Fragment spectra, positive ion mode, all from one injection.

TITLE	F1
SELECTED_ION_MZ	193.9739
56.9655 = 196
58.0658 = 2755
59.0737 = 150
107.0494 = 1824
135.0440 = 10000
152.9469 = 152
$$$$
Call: No formula scored well. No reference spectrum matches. tR 262 s.

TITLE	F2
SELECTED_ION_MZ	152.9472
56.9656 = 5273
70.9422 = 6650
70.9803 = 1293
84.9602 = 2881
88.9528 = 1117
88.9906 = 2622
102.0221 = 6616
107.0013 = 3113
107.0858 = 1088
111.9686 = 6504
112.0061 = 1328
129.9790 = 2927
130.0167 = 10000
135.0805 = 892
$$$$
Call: No formula scored well. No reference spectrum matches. tR 263 s.

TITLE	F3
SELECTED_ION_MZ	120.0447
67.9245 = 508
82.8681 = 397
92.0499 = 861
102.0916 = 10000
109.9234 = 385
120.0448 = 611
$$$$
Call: By mass alone: 92.0499 C6H6N+. No formula scored well. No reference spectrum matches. tR 264 s.

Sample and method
MS platform: Q Exactive Plus
Study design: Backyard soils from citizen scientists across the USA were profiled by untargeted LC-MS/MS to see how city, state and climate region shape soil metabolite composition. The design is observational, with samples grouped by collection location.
Run type: pooled QC
Method: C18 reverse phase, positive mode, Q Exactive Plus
Project: Universtiy of Oklahoma USA soils 2019
